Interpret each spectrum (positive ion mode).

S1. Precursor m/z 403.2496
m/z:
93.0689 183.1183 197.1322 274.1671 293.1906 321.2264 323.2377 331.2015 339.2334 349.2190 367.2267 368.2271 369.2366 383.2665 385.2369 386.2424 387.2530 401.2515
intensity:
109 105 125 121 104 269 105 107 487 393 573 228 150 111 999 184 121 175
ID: Ion formula C24H35O5+; adduct and structure open. This scan alone may not settle the call. Retention time: 4.2 min.

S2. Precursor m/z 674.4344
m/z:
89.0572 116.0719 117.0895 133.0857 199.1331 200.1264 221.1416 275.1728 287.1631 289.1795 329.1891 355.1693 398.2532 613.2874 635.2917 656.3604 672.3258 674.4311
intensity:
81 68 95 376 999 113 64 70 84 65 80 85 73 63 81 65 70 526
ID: Ion formula probably C31H64NO14+. This scan alone may not settle the call. (p = 0.74). Retention time: 4.2 min.
Annotated peaks: m/z 199.1331 C11H19O3+; m/z 287.1631 C18H23O3+; m/z 289.1795 C18H25O3+; m/z 329.1891 C24H25O+; m/z 355.1693 C25H23O2+; m/z 674.4311 C31H64NO14+ (precursor)

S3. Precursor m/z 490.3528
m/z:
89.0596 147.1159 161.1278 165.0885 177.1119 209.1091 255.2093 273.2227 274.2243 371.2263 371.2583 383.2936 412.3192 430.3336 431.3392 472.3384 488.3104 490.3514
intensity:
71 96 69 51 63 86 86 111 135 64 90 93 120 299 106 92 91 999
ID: Ion formula C29H48NO5+; adduct and structure open. Retention time: 4.2 min.

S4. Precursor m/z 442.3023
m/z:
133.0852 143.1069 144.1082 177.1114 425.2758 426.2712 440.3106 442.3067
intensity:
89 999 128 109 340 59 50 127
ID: [M+NH4]+ of C20H40O9, probably CCCCCC(=O)OCCOCCOCCOCCOCCOCCOCCO. Class: Fatty Acyls. (p = 0.72). Retention time: 4.2 min.
Annotated peaks: m/z 143.1069 C8H15O2+ (*CCOC(=O)CCCCC); m/z 177.1114 C8H17O4+ (*CCOCCOCCOCCO); m/z 425.2758 C20H41O9+
Candidates for C20H40O9 [M+NH4]+, with the chance of each: CCCCCC(=O)OCCOCCOCCOCCOCCOCCOCCO, p=0.72; something else, p=0.28

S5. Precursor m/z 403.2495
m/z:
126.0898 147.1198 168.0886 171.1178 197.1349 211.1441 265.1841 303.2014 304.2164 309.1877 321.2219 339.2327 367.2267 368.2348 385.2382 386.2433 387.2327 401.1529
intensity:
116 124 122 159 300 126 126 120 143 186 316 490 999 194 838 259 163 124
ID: Ion formula C24H35O5+; adduct and structure open. This scan alone may not settle the call. (p = 0.97). Retention time: 4.2 min.
Annotated peaks: m/z 321.2219 C23H29O+; m/z 339.2327 C23H31O2+; m/z 367.2267 C24H31O3+; m/z 368.2348 C24H32O3+•; m/z 385.2382 C24H33O4+
Candidates for C24H34O5 [M+H]+, with the chance of each: Dehydrocholic acid, CC(CCC(=O)O)C1CCC2C3C(=O)CC4CC(=O)CCC4(C)C3CC(=O)C12C, p=0.22; 3,12,15-Trioxo-5beta-cholan-24-oic Acid, CC(CCC(=O)O)C1CC(=O)C2C3CCC4CC(=O)CCC4(C)C3CC(=O)C12C, p=0.09; CC(CCC(=O)O)C1CCC2C3CC(=O)C4CC(=O)CCC4(C)C3CC(=O)C12C, p=0.08; CC(CCC(=O)O)C1CCC2C3CCC4=C(O)C(=O)CCC4(C)C3CC(=O)C12C, p=0.07; something else, p=0.54

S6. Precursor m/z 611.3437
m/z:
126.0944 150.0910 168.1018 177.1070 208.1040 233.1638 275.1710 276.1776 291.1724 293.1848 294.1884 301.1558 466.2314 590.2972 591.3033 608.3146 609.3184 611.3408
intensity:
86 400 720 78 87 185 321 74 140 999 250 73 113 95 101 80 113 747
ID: Ion C33H47N4O7+, likely [M+H]+ of C33H46N4O7; structure open. (p = 0.77). Retention time: 4.2 min.
Annotated peaks: m/z 150.0910 C9H12NO+; m/z 168.1018 C9H14NO2+; m/z 233.1638 C14H21N2O+; m/z 275.1710 C11H23N4O4+; m/z 291.1724 C19H21N3+•; m/z 293.1848 C16H25N2O3+; m/z 611.3408 C33H47N4O7+ (precursor)

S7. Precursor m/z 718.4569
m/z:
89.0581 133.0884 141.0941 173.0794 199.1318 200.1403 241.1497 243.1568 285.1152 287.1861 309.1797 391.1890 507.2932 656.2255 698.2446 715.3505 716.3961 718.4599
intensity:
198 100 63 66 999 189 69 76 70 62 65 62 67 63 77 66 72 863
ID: Ion formula probably C33H68NO15+. This scan alone may not settle the call. (p = 0.81). Retention time: 4.2 min.
Annotated peaks: m/z 199.1318 C11H19O3+; m/z 287.1861 C15H27O5+; m/z 391.1890 C25H27O4+

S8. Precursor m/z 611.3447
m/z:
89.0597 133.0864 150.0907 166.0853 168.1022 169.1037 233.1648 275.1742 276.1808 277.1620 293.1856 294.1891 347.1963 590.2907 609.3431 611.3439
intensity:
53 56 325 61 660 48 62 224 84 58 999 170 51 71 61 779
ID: Ion C33H47N4O7+, likely [M+H]+ of C33H46N4O7; structure open. Class: Tetrapyrroles and derivatives. (p = 0.80). Retention time: 4.2 min.
Annotated peaks: m/z 150.0907 C9H12NO+; m/z 166.0853 C9H12NO2+; m/z 168.1022 C9H14NO2+; m/z 233.1648 C14H21N2O+; m/z 276.1808 C13H26NO5+; m/z 293.1856 C16H25N2O3+; m/z 347.1963 C19H27N2O4+; m/z 611.3439 C33H47N4O7+ (precursor)

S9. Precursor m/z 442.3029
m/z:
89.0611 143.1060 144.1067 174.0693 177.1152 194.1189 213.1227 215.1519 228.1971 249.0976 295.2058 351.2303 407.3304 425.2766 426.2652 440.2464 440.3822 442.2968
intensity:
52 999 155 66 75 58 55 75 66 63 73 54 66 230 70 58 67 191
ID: Tentatively CCCCCC(=O)OCCOCCOCCOCCOCCOCCOCCO (C20H40O9, [M+NH4]+). This scan alone may not settle the call. (p = 0.68). Retention time: 4.2 min.
Annotated peaks: m/z 143.1060 C8H15O2+; m/z 442.2968 C20H44NO9+ (precursor)
Candidates for C20H40O9 [M+NH4]+, with the chance of each: CCCCCC(=O)OCCOCCOCCOCCOCCOCCOCCO, p=0.68; something else, p=0.32

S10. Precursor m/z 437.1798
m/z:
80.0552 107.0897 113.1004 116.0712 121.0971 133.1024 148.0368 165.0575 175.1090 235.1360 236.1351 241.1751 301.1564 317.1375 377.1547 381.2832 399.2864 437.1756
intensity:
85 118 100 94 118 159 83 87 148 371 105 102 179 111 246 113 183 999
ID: Ion formula probably C20H30NaO9+. This scan alone may not settle the call. Retention time: 4.2 min.

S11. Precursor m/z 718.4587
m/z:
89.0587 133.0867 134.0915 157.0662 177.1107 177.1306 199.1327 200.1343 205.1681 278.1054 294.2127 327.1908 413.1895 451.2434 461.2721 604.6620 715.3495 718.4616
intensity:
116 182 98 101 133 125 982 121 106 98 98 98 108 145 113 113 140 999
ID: Ion formula probably C33H68NO15+. This scan alone may not settle the call. Retention time: 4.2 min.

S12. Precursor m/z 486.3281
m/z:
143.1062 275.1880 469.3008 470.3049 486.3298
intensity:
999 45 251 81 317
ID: Ion formula probably C22H48NO10+. This ion alone may not settle the call. (p = 0.64). Retention time: 4.2 min.
Annotated peaks: m/z 143.1062 C8H15O2+; m/z 469.3008 C22H45O10+; m/z 486.3298 C22H48NO10+ (precursor)

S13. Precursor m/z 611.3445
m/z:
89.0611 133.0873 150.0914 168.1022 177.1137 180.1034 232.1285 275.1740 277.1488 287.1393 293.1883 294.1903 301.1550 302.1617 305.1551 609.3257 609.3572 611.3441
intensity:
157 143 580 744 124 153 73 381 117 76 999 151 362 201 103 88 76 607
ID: Ion C33H47N4O7+, likely [M+H]+ of C33H46N4O7; structure open. Class: Tetrapyrroles and derivatives. This scan alone may not settle the call. (p = 0.79). Retention time: 4.2 min.
Annotated peaks: m/z 150.0914 C9H12NO+; m/z 168.1022 C9H14NO2+; m/z 232.1285 C9H18N3O4+; m/z 287.1393 C16H19N2O3+; m/z 293.1883 C19H23N3+•; m/z 301.1550 C17H21N2O3+; m/z 302.1617 C17H22N2O3+•; m/z 611.3441 C33H47N4O7+ (precursor)

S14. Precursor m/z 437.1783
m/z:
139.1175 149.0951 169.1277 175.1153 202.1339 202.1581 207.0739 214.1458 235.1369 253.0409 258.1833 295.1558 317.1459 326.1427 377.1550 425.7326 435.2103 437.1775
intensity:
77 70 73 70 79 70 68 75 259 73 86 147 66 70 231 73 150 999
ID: Ion formula probably C20H30NaO9+. This scan alone may not settle the call. Retention time: 4.2 min.

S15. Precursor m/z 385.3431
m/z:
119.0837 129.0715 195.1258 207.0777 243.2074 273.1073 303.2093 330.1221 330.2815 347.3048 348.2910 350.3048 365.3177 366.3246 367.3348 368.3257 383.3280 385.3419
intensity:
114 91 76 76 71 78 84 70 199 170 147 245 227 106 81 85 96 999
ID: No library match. No confident formula. Losses from the precursor: H2O + NH3 to 350.3048. Retention time: 4.2 min.

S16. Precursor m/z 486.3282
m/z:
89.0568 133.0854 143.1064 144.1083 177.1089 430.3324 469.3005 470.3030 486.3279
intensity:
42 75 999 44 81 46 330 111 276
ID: Ion formula probably C22H48NO10+. This ion alone may not settle the call. (p = 0.70). Retention time: 4.3 min.
Annotated peaks: m/z 143.1064 C8H15O2+; m/z 469.3005 C22H45O10+; m/z 486.3279 C22H48NO10+ (precursor)

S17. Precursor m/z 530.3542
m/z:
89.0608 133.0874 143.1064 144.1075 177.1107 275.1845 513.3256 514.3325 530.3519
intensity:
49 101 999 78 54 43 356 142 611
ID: [M+NH4]+ of C24H48O11, probably CCCCCC(=O)OCCOCCOCCOCCOCCOCCOCCOCCOCCO. Class: Fatty Acyls. (p = 0.70). Retention time: 4.3 min.
Annotated peaks: m/z 143.1064 C8H15O2+ (*CCOC(=O)CCCCC); m/z 275.1845 C14H27O5+ (*CCOCCOCCOCCOC(=O)CCCCC); m/z 513.3256 C24H49O11+; m/z 530.3519 C24H52NO11+ (precursor)
Candidates for C24H48O11 [M+NH4]+, with the chance of each: CCCCCC(=O)OCCOCCOCCOCCOCCOCCOCCOCCOCCO, p=0.70; something else, p=0.30

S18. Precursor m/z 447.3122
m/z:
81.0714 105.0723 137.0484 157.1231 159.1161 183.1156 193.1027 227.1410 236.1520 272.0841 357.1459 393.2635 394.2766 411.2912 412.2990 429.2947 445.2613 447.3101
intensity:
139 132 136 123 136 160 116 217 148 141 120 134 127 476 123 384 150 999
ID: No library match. No confident formula. Losses from the precursor: 2 H2O to 411.2912. Retention time: 4.3 min.

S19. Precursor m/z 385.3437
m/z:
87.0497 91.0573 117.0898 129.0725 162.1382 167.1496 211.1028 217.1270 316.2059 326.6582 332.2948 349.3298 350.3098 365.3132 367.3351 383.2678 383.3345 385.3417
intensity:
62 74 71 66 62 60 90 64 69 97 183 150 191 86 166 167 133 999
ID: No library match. No confident formula. Retention time: 4.3 min.

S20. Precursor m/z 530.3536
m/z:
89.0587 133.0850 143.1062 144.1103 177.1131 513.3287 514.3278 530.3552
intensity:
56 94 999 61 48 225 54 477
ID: Ion C24H52NO11+, likely [M+NH4]+ of C24H48O11; structure open. Class: Fatty Acyls. This scan alone may not settle the call. (p = 0.92). Retention time: 4.3 min.
Annotated peaks: m/z 89.0587 C4H9O2+; m/z 143.1062 C8H15O2+; m/z 530.3552 C24H52NO11+ (precursor)
Candidates for C24H48O11 [M+NH4]+, with the chance of each: CCCCCC(=O)OCCOCCOCCOCCOCCOCCOCCOCCOCCO, p=0.39; CCC(C)CC(=O)OCCOCCOCCOCCOCCOCCOCCOCCOCCO (in silico), p=0.06; something else, p=0.55

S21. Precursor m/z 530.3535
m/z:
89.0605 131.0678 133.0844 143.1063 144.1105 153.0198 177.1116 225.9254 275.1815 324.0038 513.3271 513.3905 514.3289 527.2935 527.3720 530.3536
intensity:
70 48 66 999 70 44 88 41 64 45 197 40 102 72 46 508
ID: Ion C24H52NO11+, likely [M+NH4]+ of C24H48O11; structure open. Class: Fatty Acyls. This scan alone may not settle the call. (p = 0.92). Retention time: 4.3 min.
Annotated peaks: m/z 89.0605 C4H9O2+; m/z 143.1063 C8H15O2+; m/z 177.1116 C8H17O4+; m/z 513.3271 C24H49O11+; m/z 530.3536 C24H52NO11+ (precursor)
Candidates for C24H48O11 [M+NH4]+, with the chance of each: CCCCCC(=O)OCCOCCOCCOCCOCCOCCOCCOCCOCCO, p=0.39; CCC(C)CC(=O)OCCOCCOCCOCCOCCOCCOCCOCCOCCO (in silico), p=0.06; something else, p=0.55

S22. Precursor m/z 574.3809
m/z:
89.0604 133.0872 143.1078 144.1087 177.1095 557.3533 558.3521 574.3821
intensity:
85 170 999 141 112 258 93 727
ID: Ion formula C26H56NO12+; adduct and structure open. This scan alone may not settle the call. Retention time: 4.3 min.

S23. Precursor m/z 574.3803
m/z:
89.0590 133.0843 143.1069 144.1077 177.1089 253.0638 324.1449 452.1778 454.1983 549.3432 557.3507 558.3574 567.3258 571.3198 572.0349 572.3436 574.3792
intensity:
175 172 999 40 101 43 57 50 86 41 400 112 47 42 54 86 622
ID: Ion C26H56NO12+, likely [M+NH4]+ of C26H52O12; structure open. This scan alone may not settle the call. (p = 0.92). Retention time: 4.3 min.
Annotated peaks: m/z 89.0590 C4H9O2+; m/z 143.1069 C8H15O2+; m/z 574.3792 C26H56NO12+ (precursor)
Candidates for C26H52O12 [M+NH4]+, with the chance of each: CCCCCC(=O)OCCOCCOCCOCCOCCOCCOCCOCCOCCOCCO, p=0.39; CCC(C)(C)C(=O)OCCOCCOCCOCCOCCOCCOCCOCCOCCOCCO, p=0.09; something else, p=0.52

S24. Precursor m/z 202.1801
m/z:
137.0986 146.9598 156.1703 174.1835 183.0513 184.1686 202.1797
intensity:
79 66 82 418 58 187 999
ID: Ion formula C11H24NO2+; adduct and structure open. This scan alone may not settle the call. Retention time: 4.3 min.

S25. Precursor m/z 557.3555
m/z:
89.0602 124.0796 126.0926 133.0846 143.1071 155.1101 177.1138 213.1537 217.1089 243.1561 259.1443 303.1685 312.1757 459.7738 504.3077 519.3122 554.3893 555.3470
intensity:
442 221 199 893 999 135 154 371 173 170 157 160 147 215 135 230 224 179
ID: Ion formula probably C26H53O12+. This scan alone may not settle the call. Much of the strong signal is not assigned to this ion. Retention time: 4.3 min.

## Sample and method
Organism: Homo sapiens
Acquired on: maXis
Preparation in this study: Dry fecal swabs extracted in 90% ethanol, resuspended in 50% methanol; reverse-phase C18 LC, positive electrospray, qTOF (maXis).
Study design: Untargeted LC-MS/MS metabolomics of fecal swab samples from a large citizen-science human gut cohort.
Material: feces
Extract: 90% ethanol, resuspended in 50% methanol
Study: AmericanGut3K dataset
Keywords: Fecal
